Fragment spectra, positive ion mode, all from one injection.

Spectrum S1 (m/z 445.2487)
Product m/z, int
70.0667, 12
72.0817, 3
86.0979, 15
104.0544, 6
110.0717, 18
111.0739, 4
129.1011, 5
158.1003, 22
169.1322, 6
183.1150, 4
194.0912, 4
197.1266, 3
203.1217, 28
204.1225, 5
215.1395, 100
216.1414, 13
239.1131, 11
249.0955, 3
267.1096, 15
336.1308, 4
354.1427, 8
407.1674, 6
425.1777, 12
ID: Ion formula probably C20H37N4O5S+. Estimated probability 0.56. Elutes at 3.4 min.
Fragment ions: m/z 267.1096 C11H15N4O4+; m/z 239.1131 C10H15N4O3+; m/z 215.1395 C10H19N2O3+; m/z 203.1217 C9H19N2OS+; m/z 158.1003 C8H16NS+; m/z 110.0717 C5H8N3+
Ranked candidates: CSCCC(N)C(=O)NC(C(=O)N1CCCC1C(=O)NC(C(=O)O)C(C)C)C(C)C as [M+H]+ (in silico) (0.06); CSCCC(NC(=O)C(N)C(C)C)C(=O)N1CCCC1C(=O)NC(C(=O)O)C(C)C as [M+H]+ (in silico) (0.04); CSCCC(N)C(=O)NC(C(=O)NC(C(=O)NC(CC(C)C)C(=O)O)C(C)O)C(C)C as [M+H-H2O]+ (0.04); something else (0.86)

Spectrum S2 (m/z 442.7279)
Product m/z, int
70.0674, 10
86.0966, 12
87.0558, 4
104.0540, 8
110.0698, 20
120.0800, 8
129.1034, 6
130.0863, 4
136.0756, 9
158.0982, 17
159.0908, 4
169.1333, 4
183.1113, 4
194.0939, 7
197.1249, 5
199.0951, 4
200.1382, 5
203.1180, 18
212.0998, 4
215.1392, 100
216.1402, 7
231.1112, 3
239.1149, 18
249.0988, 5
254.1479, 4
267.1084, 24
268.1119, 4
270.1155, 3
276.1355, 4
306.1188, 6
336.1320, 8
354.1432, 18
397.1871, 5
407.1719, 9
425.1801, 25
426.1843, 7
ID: Fragments with one fitting formula: 136.0756 C8H10NO+, 120.0800 C8H10N+, 86.0966 C5H12N+. No confident formula. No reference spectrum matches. Elutes at 3.4 min.

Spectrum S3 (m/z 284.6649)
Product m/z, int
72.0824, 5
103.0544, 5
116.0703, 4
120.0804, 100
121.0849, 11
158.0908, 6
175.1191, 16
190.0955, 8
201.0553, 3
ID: No confident formula. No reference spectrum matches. Elutes at 3.5 min.

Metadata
Source given for the study: food metagenome
Instrument: maXis
Run details: method: dilution 5x; material: langostino
Study: GFOP - subsets - Qemistree
Repository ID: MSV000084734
